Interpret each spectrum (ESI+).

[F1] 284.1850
* 57.0704/100% = C4H9+
* 69.0703/6% = C5H9+
* 81.0703/16% = C6H9+
* 85.0649/6% = C5H9O+ (C10H17NO3 lost)
* 89.0600/10%
* 95.0856/18% = C7H11+ (C8H15NO4 lost)
* 105.0336/38% = C7H5O+ (C8H21NO3 lost)
* 109.1012/27% = C8H13+ (C7H13NO4 lost)
* 111.0805/10% = C7H11O+ (C8H15NO3 lost)
* 113.0600/5% = C6H9O2+ (C9H17NO2 lost)
* 119.0859/6% = C9H11+ (C6H15NO4 lost)
* 121.1017/9% = C9H13+ (C6H13NO4 lost)
* 123.1172/11% = C9H15+ (C6H11NO4 lost)
* 125.0963/8% = C8H13O+ (C7H13NO3 lost)
* 126.0551/24% = C6H8NO2+ (C9H18O2 lost)
* 137.0963/14% = C9H13O+ (C6H13NO3 lost)
* 177.0915/11%
* 181.1230/10% = C11H17O2+ (C4H9NO2 lost)
* 182.1177/32% = C10H16NO2+ (C5H10O2 lost)
* 202.1077/12% = C9H16NO4+ (C6H10 lost)
* 211.1330/5% = C12H19O3+ (C3H7NO lost)
* 219.1387/24% = C14H19O2+ (CH7NO2 lost)
* 219.1744/8%
* 237.1856/14%
* 239.1463/33%
* 247.1698/25%
* 265.1803/10%
* 266.1781/14%
Annotation: Tentative composition C15H26NO4+. Confidence 0.84. Retention 3.4 min.

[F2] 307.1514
* 57.0703/40% = C4H9+
* 58.0740/4%
* 80.9482/10%
* 93.0701/4% = C7H9+
* 107.0864/5% = C8H11+
* 145.1016/5% = C11H13+ (C4H11NaO5 lost)
* 148.9233/3%
* 160.1122/36%
* 179.1045/4% = C9H16NaO2+ (C6H8O3 lost)
* 220.8554/4%
* 289.1425/8% = C15H22NaO4+ (H2O lost)
* 307.1520/100% = precursor
Annotation: Tentative composition C15H24NaO5+. Confidence 0.75. Retention 3.4 min.
Chance of each structure for C15H24O5 [M+Na]+: CC(C)COC1C=CC(=O)C(COC(=O)C(C)(C)C)O1 0.10 | CCCCOC1C=CC(=O)C(COC(=O)C(C)(C)C)O1 0.05 | other 0.85

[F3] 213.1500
* 57.0704/100% = C4H9+ (C8H12O3 lost)
* 58.0737/2%
* 81.0701/2%
* 83.0857/4% = C6H11+ (C6H10O3 lost)
* 99.0805/2%
* 109.0649/3%
* 111.0806/2%
* 127.0755/73% = C7H11O2+ (C5H10O lost)
* 128.0788/3%
* 139.0755/8% = C8H11O2+ (C4H10O lost)
* 171.1381/3%
* 195.1382/34% = C12H19O2+ (H2O lost)
* 196.1415/2%
* 213.1487/11% = precursor
Annotation: Ion C12H21O3+, likely [M+H]+ of C12H20O3; structure open. Confidence 0.89. Retention 3.5 min.

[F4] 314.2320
* 57.0704/51% = C4H9+
* 69.0705/2%
* 80.9481/3%
* 81.0700/3%
* 95.0858/9% = C7H11+
* 99.0806/4%
* 107.0856/3%
* 109.1012/9% = C8H13+
* 111.0442/6% = C6H7O2+
* 123.1175/2%
* 125.0959/2%
* 127.0755/85% = C7H11O2+ (C10H21NO2 lost)
* 128.0786/3%
* 137.0232/2%
* 137.0961/3%
* 139.0391/7% = C7H7O3+ (C10H25NO lost)
* 139.1119/3%
* 167.1070/29% = C10H15O2+ (C7H17NO2 lost)
* 195.1019/100%
* 195.1383/8% = C12H19O2+ (C5H13NO2 lost)
* 196.1049/8%
* 223.0976/10%
* 235.1703/3%
* 251.1638/21% = C15H23O3+ (C2H9NO lost)
* 269.1065/3%
* 269.1747/46% = C15H25O4+ (C2H7N lost)
* 279.1591/9%
* 297.1693/3%
Annotation: Tentative composition C17H32NO4+. This scan alone may not settle the call. Confidence 0.74. Retention 3.5 min.

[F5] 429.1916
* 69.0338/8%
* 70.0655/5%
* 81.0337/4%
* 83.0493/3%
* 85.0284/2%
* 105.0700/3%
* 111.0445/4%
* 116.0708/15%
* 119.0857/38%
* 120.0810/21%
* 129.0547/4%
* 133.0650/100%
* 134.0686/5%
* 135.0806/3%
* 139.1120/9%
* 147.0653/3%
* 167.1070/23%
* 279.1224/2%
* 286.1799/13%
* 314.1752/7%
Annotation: Small ions: 139.1120 C9H15O+, 120.0810 C8H10N+, 119.0857 C9H11+, 116.0708 C5H10NO2+, 69.0338 C4H5O+. No formula scored well. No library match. Retention 3.5 min.

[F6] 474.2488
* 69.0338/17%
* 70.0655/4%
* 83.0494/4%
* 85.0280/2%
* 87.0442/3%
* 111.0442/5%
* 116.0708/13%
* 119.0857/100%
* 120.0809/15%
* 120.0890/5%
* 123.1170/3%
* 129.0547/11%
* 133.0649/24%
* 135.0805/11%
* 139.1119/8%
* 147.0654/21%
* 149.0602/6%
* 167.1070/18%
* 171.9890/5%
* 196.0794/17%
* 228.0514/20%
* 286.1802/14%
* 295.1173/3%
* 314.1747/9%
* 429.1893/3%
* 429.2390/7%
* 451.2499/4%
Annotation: Small ions: 120.0809 C8H10N+, 119.0857 C9H11+, 116.0708 C5H10NO2+, 111.0442 C6H7O2+, 69.0338 C4H5O+. No formula scored well. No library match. Retention 3.5 min.

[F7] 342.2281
* 55.0548/6% = C4H7+
* 57.0704/100% = C4H9+
* 58.0830/4%
* 59.0608/7%
* 69.0703/6% = C5H9+
* 74.0967/25% = C4H12N+
* 81.0704/6% = C6H9+
* 83.0498/4% = C5H7O+
* 87.0443/6% = C4H7O2+
* 97.0649/8% = C6H9O+
* 101.0714/6%
* 107.0861/5% = C8H11+
* 109.1012/17% = C8H13+
* 123.0803/6% = C8H11O+
* 135.1170/7% = C10H15+
* 139.1119/6% = C9H15O+
* 139.1303/4%
* 165.1272/5% = C11H17O+ (C7H15NO4 lost)
* 175.1119/4% = C12H15O+ (C6H17NO4 lost)
* 177.0906/9% = C11H13O2+ (C7H19NO3 lost)
* 186.0092/6%
* 221.1170/6%
* 237.1849/5% = C15H25O2+ (C3H7NO3 lost)
* 265.1426/36% = C15H21O4+ (C3H11NO lost)
* 279.1586/28% = C16H23O4+ (C2H9NO lost)
* 290.8561/5%
* 308.1005/4%
* 325.1806/6%
Annotation: Tentative composition C18H32NO5+. Confidence 0.57. Retention 3.5 min.

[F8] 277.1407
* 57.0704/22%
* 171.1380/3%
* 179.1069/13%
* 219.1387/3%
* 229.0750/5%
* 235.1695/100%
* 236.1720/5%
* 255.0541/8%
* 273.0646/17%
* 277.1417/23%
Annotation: Tentative composition C14H22NaO4+. This scan alone may not settle the call. Retention 3.6 min.

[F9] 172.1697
* 55.0547/1%
* 57.0704/6% = C4H9+ (piece *CCCC)
* 69.0703/3% = C5H9+ (C5H13NO lost)
* 71.0494/1% = C4H7O+ (C6H15N lost)
* 71.0858/3% = C5H11+ (piece *CCCCC)
* 72.0447/2% = C3H6NO+ (C7H16 lost)
* 74.0604/6% = C3H8NO+ (C7H14 lost)
* 83.0857/1% = C6H11+ (C4H11NO lost)
* 85.1015/1% = C6H13+ (piece *CCCCCC)
* 88.0758/22% = C4H10NO+ (piece *CCCC(N)=O)
* 89.0709/2%
* 90.9033/2%
* 95.0857/1% = C7H11+ (C3H11NO lost)
* 100.0757/1% = C5H10NO+ (piece *CCCCC(N)=O)
* 100.1121/3% = C6H14N+ (C4H8O lost)
* 102.0914/11% = C5H12NO+ (piece *CCCCC(N)=O)
* 109.1012/1%
* 116.1071/3% = C6H14NO+ (piece *CCCCCC(N)=O)
* 122.0194/4%
* 130.0613/1%
* 130.9663/1%
* 131.9300/2%
* 132.0038/1%
* 142.1467/1%
* 148.9773/2%
* 149.9406/7%
* 150.0144/6%
* 172.1698/100% = precursor
Annotation: [M+H]+ of C10H21NO, probably Decanamide, CCCCCCCCCC(N)=O. Class: Fatty Acyls. Confidence 0.70. Retention 3.6 min.
Chance of each structure for C10H21NO [M+H]+: Decanamide, CCCCCCCCCC(N)=O 0.70 | other 0.30

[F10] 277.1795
* 57.0704/14% = C4H9+
* 179.1068/10% = C11H15O2+ (C6H10O lost)
* 235.1694/94% = C15H23O2+ (C2H2O lost)
* 236.1728/8%
* 255.0533/4%
* 273.0640/8%
* 277.1794/100% = precursor
Annotation: [M+H]+ of C17H24O3; a weak lead is (2,6-ditert-butyl-4-formylphenyl) acetate, CC(=O)Oc1c(C(C)(C)C)cc(C=O)cc1C(C)(C)C or something close to it. Confidence 0.50. Retention 3.6 min.
Chance of each structure for C17H24O3 [M+H]+: (2,6-ditert-butyl-4-formylphenyl) acetate, CC(=O)Oc1c(C(C)(C)C)cc(C=O)cc1C(C)(C)C 0.21 | (2,4-ditert-butyl-6-formylphenyl) acetate, CC(=O)Oc1c(C=O)cc(C(C)(C)C)cc1C(C)(C)C 0.05 | (3,6-ditert-butyl-2-formylphenyl) acetate, CC(=O)Oc1c(C(C)(C)C)ccc(C(C)(C)C)c1C=O 0.03 | CC(=O)OC=C1C=C(C(C)(C)C)C(=O)C(C(C)(C)C)=C1 0.03 | other 0.68

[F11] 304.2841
* 56.0500/5% = C3H6N+
* 57.0704/24% = C4H9+
* 58.0657/6% = C3H8N+
* 60.0447/1%
* 69.0336/1%
* 71.0859/17% = C5H11+
* 74.0603/10% = C3H8NO+
* 81.0700/1%
* 83.0491/1%
* 85.1013/11% = C6H13+
* 86.0599/2% = C4H8NO+
* 88.0759/14% = C4H10NO+
* 91.0544/5% = C7H7+
* 95.0852/1%
* 107.0854/1%
* 109.1009/1%
* 118.0863/5% = C5H12NO2+ (C12H26O lost)
* 122.0813/25% = C4H12NO3+ (C13H26 lost)
* 123.1167/1%
* 133.0644/1%
* 205.1195/1%
* 212.2371/2% = C14H30N+ (C3H8O3 lost)
* 226.1796/1%
* 232.1704/1%
* 248.1283/2%
* 256.2636/10% = C16H34NO+ (CH4O2 lost)
* 263.1435/2%
* 304.2837/100% = precursor
Annotation: Ion C17H38NO3+, likely [M+H]+ of C17H37NO3; structure open. Confidence 0.82. Retention 3.6 min.
Chance of each structure for C17H37NO3 [M+H]+: N,N-bis(2-hydroxyethyl)tridecan-1-amine oxide, CCCCCCCCCCCCC[N+]([O-])(CCO)CCO 0.49 | other 0.51

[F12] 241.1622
* 55.0549/2% = C4H7+ (C10H18OS lost)
* 57.0704/6% = C4H9+ (C10H16OS lost)
* 67.0546/3% = C5H7+ (C9H18OS lost)
* 69.0702/4% = C5H9+ (C9H16OS lost)
* 77.0058/3% = C2H5OS+ (C12H20 lost)
* 81.0701/10% = C6H9+ (C8H16OS lost)
* 83.0857/3% = C6H11+ (C8H14OS lost)
* 85.0648/1% = C5H9O+ (C9H16S lost)
* 91.0212/2% = C3H7OS+ (C11H18 lost)
* 91.0542/5% = C7H7+ (C7H18OS lost)
* 93.0702/3% = C7H9+ (C7H16OS lost)
* 95.0856/15% = C7H11+ (C7H14OS lost)
* 97.1014/4% = C7H13+ (C7H12OS lost)
* 107.0855/3% = C8H11+ (C6H14OS lost)
* 109.1013/12% = C8H13+ (C6H12OS lost)
* 111.0804/1% = C7H11O+ (C7H14S lost)
* 111.1167/1% = C8H15+ (C6H10OS lost)
* 121.1013/7% = C9H13+ (C5H12OS lost)
* 123.1169/6% = C9H15+ (C5H10OS lost)
* 135.1171/5% = C10H15+ (C4H10OS lost)
* 147.1168/2% = C11H15+ (C3H10OS lost)
* 149.1327/3% = C11H17+ (C3H8OS lost)
* 165.1637/2% = C12H21+ (C2H4OS lost)
* 177.1636/1% = C13H21+ (CH4OS lost)
* 189.1641/3% = C14H21+ (H4OS lost)
* 191.1798/7% = C14H23+ (H2OS lost)
* 223.1701/3%
* 241.1621/100% = precursor
Annotation: Ion C14H25OS+, likely [M+H]+ of C14H24OS; structure open. Confidence 0.85. Retention 3.6 min.

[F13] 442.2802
* 57.0704/56% = C4H9+
* 69.0703/10% = C5H9+
* 97.0649/48% = C6H9O+
* 102.0914/5%
* 165.1151/6%
* 191.1069/100% = C12H15O2+
* 192.1104/6%
* 193.0497/4% = C10H9O4+
* 195.1383/19% = C12H19O2+
* 196.0795/10%
* 202.1074/4% = C9H16NO4+
* 203.1065/11% = C13H15O2+
* 205.0865/6% = C12H13O3+
* 211.0966/8% = C11H15O4+
* 216.1228/5% = C10H18NO4+
* 245.1531/7%
* 249.1118/9%
* 261.1487/6%
* 263.1636/5% = C16H23O3+ (C7H17NO4 lost)
* 265.1803/5% = C16H25O3+ (C7H15NO4 lost)
* 279.1602/5% = C16H23O4+ (C7H17NO3 lost)
* 305.1732/6%
* 307.1543/5%
* 345.2051/5% = C21H29O4+ (C2H11NO3 lost)
* 361.2389/6% = C22H33O4+ (CH7NO3 lost)
* 363.2167/6% = C21H31O5+ (C2H9NO2 lost)
* 379.2465/4% = C22H35O5+ (CH5NO2 lost)
* 407.2428/13% = C23H35O6+ (H2O + NH3 lost)
Annotation: Ion C23H40NO7+, likely [M+NH4]+ of C23H36O7; structure open. This scan alone may not settle the call. Confidence 0.90. Retention 3.6 min.

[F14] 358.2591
* 57.0704/100% = C4H9+
* 69.0705/8% = C5H9+
* 74.0969/8% = C4H12N+
* 80.9482/8%
* 81.0699/8% = C6H9+
* 83.0857/9% = C6H11+
* 93.0702/11% = C7H9+
* 95.0856/13% = C7H11+
* 97.0651/8% = C6H9O+
* 107.0858/8% = C8H11+
* 109.1013/9% = C8H13+
* 123.1170/14% = C9H15+
* 135.1169/9% = C10H15+
* 137.0961/7% = C9H13O+
* 149.1335/9% = C11H17+
* 167.1072/10% = C10H15O2+ (C9H21NO3 lost)
* 177.0914/8% = C11H13O2+ (C8H23NO3 lost)
* 179.1065/87% = C11H15O2+ (C8H21NO3 lost)
* 181.1236/8%
* 243.1019/63%
* 251.1649/41%
* 257.1159/10%
* 295.1918/9% = C17H27O4+ (C2H9NO lost)
* 295.2247/15%
* 299.1643/23%
* 303.1230/30%
* 317.1740/8%
* 323.1863/9%
Annotation: Tentative composition C19H36NO5+. Confidence 0.81. Retention 3.6 min.

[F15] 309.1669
* 57.0704/10% = C4H9+
* 95.0856/2%
* 127.0753/2%
* 145.0176/3%
* 160.1125/8%
* 163.0280/10%
* 181.0382/3%
* 196.0973/2%
* 291.1566/100% = C15H24NaO4+ (H2O lost)
* 292.1589/10%
* 309.1670/31% = precursor
Annotation: Ion C15H26NaO5+, likely [M+Na]+ of C15H26O5; structure open. Confidence 0.87. Retention 3.6 min.

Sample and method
Source given for the study: environmental samples
Mass spectrometer: Q Exactive
Preparation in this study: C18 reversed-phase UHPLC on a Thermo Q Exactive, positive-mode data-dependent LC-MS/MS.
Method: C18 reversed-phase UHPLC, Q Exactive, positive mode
Data set: EMP 500 Metabolomics
Tags: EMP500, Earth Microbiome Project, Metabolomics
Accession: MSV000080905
